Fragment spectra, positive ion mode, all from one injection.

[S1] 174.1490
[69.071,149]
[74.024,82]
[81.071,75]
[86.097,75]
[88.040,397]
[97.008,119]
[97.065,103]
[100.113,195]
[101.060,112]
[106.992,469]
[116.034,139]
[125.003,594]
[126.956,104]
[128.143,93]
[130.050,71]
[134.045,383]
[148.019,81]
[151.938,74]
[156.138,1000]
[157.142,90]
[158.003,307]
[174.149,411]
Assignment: C9H20NO2+; most likely C9H19NO2 as [M+H]+. No structure assigned. tR 2.1 min.

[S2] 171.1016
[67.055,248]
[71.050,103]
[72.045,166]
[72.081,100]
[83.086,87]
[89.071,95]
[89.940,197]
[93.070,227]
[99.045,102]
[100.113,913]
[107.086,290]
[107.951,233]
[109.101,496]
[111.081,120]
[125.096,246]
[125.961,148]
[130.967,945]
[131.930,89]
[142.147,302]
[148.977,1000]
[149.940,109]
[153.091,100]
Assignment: C9H15O3+; most likely C9H14O3 as [M+H]+. No structure assigned. Some main peaks are unassigned, so the spectrum may be mixed. tR 2.1 min.

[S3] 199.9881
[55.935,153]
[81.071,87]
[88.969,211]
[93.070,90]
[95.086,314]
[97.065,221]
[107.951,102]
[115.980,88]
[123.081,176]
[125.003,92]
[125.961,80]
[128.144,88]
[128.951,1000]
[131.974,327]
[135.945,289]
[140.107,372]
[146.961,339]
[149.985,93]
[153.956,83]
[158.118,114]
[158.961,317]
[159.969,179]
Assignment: Likely inorganic or metal-containing ion. tR 2.1 min.

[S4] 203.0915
[60.045,255]
[81.071,157] [C6H9+]
[88.040,228]
[93.070,220] [C7H9+]
[95.086,120] [C7H11+]
[97.065,76] [C6H9O+]
[99.081,72] [C6H11O+]
[109.065,358] [C7H9O+ loss of C2H6O4]
[111.081,244] [C7H11O+ loss of C2H4O4]
[123.081,160] [C8H11O+ loss of CH4O4]
[128.951,220]
[139.075,1000] [C8H11O2+ loss of CH2O2 + H2O]
[140.079,75]
[141.091,171] [C8H13O2+ loss of CH2O3]
[141.111,67]
[153.091,67]
[158.118,62]
[163.940,232]
[167.070,216] [C9H11O3+ loss of 2 H2O]
[169.086,325]
[176.972,69]
[179.991,143]
Assignment: C9H15O5+; most likely C9H14O5 as [M+H]+. No structure assigned. tR 2.1 min.

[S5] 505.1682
[59.905,32]
[63.073,40]
[70.052,36]
[70.066,52]
[81.886,36]
[129.102,42]
[137.060,194] [C8H9O2+]
[167.810,43]
[203.053,1000] [C6H12NaO6+]
[204.056,57]
[260.779,42]
[262.866,43]
[272.978,46]
[304.936,43]
[325.105,153] [C17H18NaO5+]
[378.755,43]
[505.168,171] [C23H30NaO11+ (precursor)]
Assignment: C23H30NaO11+; most likely C23H30O11 as [M+Na]+. No structure assigned. This scan alone may not settle the call. tR 2.1 min.

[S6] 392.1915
[57.071,83] [C4H9+]
[70.066,55]
[71.086,130] [C5H11+]
[72.082,22]
[104.142,21]
[129.103,28]
[133.995,21]
[135.112,26]
[135.117,53] [C10H15+]
[149.023,1000] [C8H5O3+]
[150.027,158]
[152.143,396] [C10H18N+]
[161.060,25]
[167.034,60] [C8H7O4+]
[179.049,21]
[185.081,27]
[234.087,23]
[254.756,22]
[324.241,29]
Assignment: Ion formula probably C17H30NO9+. This scan alone may not settle the call. tR 2.1 min.

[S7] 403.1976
[70.066,1000] [C4H8N+]
[86.097,34]
[97.077,43] [C5H9N2+]
[125.071,538] [C6H9N2O+]
[126.075,54]
[130.065,53] [C9H8N+]
[132.081,31]
[152.143,30]
[159.092,317] [C10H11N2+]
[160.096,33]
[187.087,43] [C11H11N2O+]
[211.124,29]
[256.144,398] [C15H18N3O+]
[257.148,69]
[284.139,277] [C16H18N3O2+]
[285.142,65]
[288.134,32]
[289.118,198]
[306.145,56] [C15H20N3O4+ loss of C5H7NO]
[360.227,28]
[386.191,27]
[403.198,55] [C20H27N4O5+ (precursor)]
Assignment: Likely CC(O)C(NC(=O)C(Cc1c[nH]c2ccccc12)NC(=O)C1CCCN1)C(=O)O or a close isomer (C20H26N4O5, [M+H]+). Class: Carboxylic acids and derivatives. tR 2.1 min.
Possible structures for C20H26N4O5 [M+H]+ (probability): CC(O)C(NC(=O)C(Cc1c[nH]c2ccccc12)NC(=O)C1CCCN1)C(=O)O 74%; not listed 26%

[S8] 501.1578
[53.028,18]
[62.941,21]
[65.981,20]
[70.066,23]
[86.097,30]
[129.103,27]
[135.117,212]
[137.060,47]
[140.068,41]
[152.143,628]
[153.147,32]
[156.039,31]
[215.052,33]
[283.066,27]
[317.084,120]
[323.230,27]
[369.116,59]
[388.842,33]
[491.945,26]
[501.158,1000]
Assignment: Ion formula probably C20H30NaO13+. This scan alone may not settle the call. tR 2.1 min.

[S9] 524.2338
[70.066,120]
[72.004,42]
[83.965,44]
[86.958,48]
[91.888,77]
[126.912,45]
[129.103,48]
[135.117,64] [C10H15+]
[152.143,364] [C10H18N+]
[153.055,114] [C8H9O3+]
[185.081,1000] [C9H13O4+]
[186.084,106]
[236.068,52]
[408.814,49]
Assignment: Ion formula probably C22H38NO13+. tR 2.2 min.

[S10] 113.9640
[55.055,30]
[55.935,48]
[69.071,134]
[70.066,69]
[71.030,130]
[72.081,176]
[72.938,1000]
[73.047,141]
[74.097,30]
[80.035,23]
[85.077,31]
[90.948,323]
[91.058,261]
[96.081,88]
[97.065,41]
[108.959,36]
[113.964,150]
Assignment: Probably not a sample metabolite as such: iron adduct ion, FeC2H4NO+. tR 2.2 min.

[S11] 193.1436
[58.066,68]
[59.050,1000] [C3H7O+]
[91.055,47] [C7H7+]
[97.065,158] [C6H9O+ loss of C3H12O3]
[98.069,139]
[105.070,82] [C8H9+ loss of CH12O4]
[121.065,47]
[124.084,76]
[133.101,86]
[135.044,177]
[135.081,134]
[141.091,56] [C8H13O2+ loss of CH8O2]
[141.971,55]
[142.095,188]
[142.978,61]
[147.081,51]
[149.060,110]
[170.914,94]
[170.973,49]
[176.972,55]
[179.034,47]
[188.925,183]
Assignment: C9H21O4+; most likely C9H20O4 as [M+H]+. No structure assigned. Class: Organooxygen compounds. tR 2.2 min.

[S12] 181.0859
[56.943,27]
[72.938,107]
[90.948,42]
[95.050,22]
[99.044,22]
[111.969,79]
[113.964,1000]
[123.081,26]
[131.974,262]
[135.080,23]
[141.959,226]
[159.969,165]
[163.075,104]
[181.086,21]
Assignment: Ion formula probably C10H13O3+. Some main peaks are unassigned, so the spectrum may be mixed. tR 2.2 min.

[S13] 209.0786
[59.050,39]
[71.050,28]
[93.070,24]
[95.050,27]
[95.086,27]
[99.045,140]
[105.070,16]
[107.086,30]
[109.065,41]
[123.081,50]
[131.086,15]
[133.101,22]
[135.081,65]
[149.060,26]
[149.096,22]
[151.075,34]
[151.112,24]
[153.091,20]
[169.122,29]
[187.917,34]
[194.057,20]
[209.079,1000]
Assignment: Fragments with one fitting formula: 123.081 C8H11O+, 109.065 C7H9O+, 107.086 C8H11+, 99.045 C5H7O2+, 95.086 C7H11+, 95.050 C6H7O+, 93.070 C7H9+, 71.050 C4H7O+. Formula: undetermined. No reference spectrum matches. tR 2.2 min.

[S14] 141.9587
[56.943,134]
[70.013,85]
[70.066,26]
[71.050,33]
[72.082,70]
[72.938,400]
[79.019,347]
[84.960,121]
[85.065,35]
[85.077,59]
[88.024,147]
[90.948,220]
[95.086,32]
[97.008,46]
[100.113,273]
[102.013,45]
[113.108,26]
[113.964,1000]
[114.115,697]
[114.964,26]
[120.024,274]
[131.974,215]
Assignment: Probably not a sample metabolite as such: iron adduct ion, FeC3H4NO2+. tR 2.3 min.

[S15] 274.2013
[74.097,77]
[83.086,57] [C6H11+]
[93.070,83] [C7H9+]
[95.050,534] [C6H7O+]
[95.086,66] [C7H11+]
[96.053,44]
[99.045,241] [C5H7O2+]
[109.065,119] [C7H9O+]
[111.081,61] [C7H11O+]
[133.101,40] [C10H13+]
[135.080,50] [C9H11O+]
[151.112,69]
[153.091,1000]
[154.094,93]
[155.070,39]
[155.106,50] [C9H15O2+]
[169.122,114] [C10H17O2+]
[195.102,51]
[211.133,464] [C12H19O3+ loss of C2H9NO]
[212.136,62]
[229.010,38]
[229.928,41]
Assignment: Ion formula probably C14H28NO4+. tR 2.3 min.

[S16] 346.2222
[72.081,1000]
[74.097,81]
[85.065,162] [C5H9O+]
[86.097,310]
[99.045,76] [C5H7O2+]
[107.086,70] [C8H11+]
[132.102,235]
[136.062,104]
[143.107,123] [C8H15O2+]
[143.118,84]
[167.107,127] [C10H15O2+]
[169.097,193]
[185.081,101] [C9H13O4+]
[187.108,300]
[201.123,421]
[202.127,74]
[215.103,397]
[247.129,147]
[249.149,71] [C15H21O3+ loss of C2H11NO3]
[265.143,111] [C15H21O4+ loss of C2H11NO2]
[267.160,146] [C15H23O4+ loss of C2H9NO2]
[346.223,69] [C17H32NO6+ (precursor)]
Assignment: Ion formula probably C17H32NO6+. This scan alone may not settle the call. tR 2.3 min.

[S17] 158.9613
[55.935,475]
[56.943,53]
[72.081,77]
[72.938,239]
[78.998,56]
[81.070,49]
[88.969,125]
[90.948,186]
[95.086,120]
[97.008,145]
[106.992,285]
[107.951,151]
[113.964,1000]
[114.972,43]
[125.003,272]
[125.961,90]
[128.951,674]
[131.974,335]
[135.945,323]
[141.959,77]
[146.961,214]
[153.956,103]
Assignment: Likely inorganic or metal-containing ion. tR 2.3 min.

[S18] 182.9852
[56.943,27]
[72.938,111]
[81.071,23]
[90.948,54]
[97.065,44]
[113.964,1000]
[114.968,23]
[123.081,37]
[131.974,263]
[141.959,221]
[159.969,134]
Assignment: Likely inorganic or metal-containing ion. tR 2.3 min.

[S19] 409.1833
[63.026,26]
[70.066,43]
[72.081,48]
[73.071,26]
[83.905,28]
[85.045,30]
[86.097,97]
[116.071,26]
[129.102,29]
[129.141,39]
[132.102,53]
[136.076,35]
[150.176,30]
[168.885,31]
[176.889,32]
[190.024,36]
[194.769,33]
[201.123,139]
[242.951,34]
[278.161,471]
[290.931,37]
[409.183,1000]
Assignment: Fragments with one fitting formula: 136.076 C8H10NO+, 132.102 C6H14NO2+, 129.102 C6H13N2O+, 116.071 C5H10NO2+, 86.097 C5H12N+, 72.081 C4H10N+. Formula: undetermined. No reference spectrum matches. tR 2.3 min.

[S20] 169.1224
[55.055,237] [C4H7+]
[79.055,399] [C6H7+ loss of C4H10O2]
[81.071,497] [C6H9+ loss of C4H8O2]
[83.086,500] [C6H11+ loss of C4H6O2]
[93.070,381] [C7H9+ loss of C3H8O2]
[97.102,523] [C7H13+ loss of C3H4O2]
[99.045,258] [C5H7O2+ loss of C5H10]
[100.113,804]
[107.086,758] [C8H11+ loss of C2H6O2]
[109.065,1000] [C7H9O+ loss of C3H8O]
[111.044,411] [C6H7O2+ loss of C4H10]
[111.081,407] [C7H11O+ loss of C3H6O]
[123.081,400] [C8H11O+ loss of C2H6O]
[124.112,465]
[125.096,699] [C8H13O+ loss of C2H4O]
[125.108,515]
[127.076,183] [C7H11O2+ loss of C3H6]
[128.019,298]
[135.081,316] [C9H11O+ loss of CH6O]
[142.147,276]
[146.030,270]
[153.091,187] [C9H13O2+ loss of CH4]
Assignment: C10H17O2+; most likely C10H16O2 as [M+H]+. No structure assigned. tR 2.3 min.

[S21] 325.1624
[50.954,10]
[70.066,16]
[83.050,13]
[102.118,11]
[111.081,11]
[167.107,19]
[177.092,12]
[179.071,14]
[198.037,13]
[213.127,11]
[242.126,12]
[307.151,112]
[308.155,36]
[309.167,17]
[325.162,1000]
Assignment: Precursor loses H2O to 307.151. Fragments with one fitting formula: 167.107 C10H15O2+, 111.081 C7H11O+, 83.050 C5H7O+, 70.066 C4H8N+. Formula: undetermined. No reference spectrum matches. tR 2.3 min.

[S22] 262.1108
[74.097,130] [C4H12N+]
[81.071,116] [C6H9+]
[86.007,169] [C3H4NS+]
[93.071,213] [C7H9+]
[95.086,329] [C7H11+]
[121.065,163] [C8H9O+]
[123.081,164] [C8H11O+]
[132.012,657] [C4H6NO2S+]
[132.996,280] [C4H5O3S+]
[137.042,127] [C8H9S+]
[140.107,136] [C8H14NO+]
[158.118,113] [C8H16NO2+]
[164.920,105]
[164.930,199]
[181.123,100] [C11H17O2+ loss of H3NO2S]
[198.095,214] [C10H16NOS+ loss of CH2O2 + H2O]
[209.117,101]
[216.105,93] [C10H18NO2S+ loss of CH2O2]
[227.128,359]
[244.099,144]
[245.085,102] [C11H17O4S+ loss of NH3]
[262.111,1000] [C11H20NO4S+ (precursor)]
Assignment: C11H20NO4S+; most likely C11H19NO4S as [M+H]+. No structure assigned. Class: Carboxylic acids and derivatives. tR 2.4 min.
Possible structures for C11H19NO4S [M+H]+ (probability): O=C(O)CCCCCCC1NC(C(=O)O)CS1 (in silico) 20%; not listed 80%

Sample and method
Organism or sample type: Homo sapiens
Instrument: Q Exactive
Study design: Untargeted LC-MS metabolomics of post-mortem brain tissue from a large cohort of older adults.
Sample metadata: material: brain tissue
Dataset: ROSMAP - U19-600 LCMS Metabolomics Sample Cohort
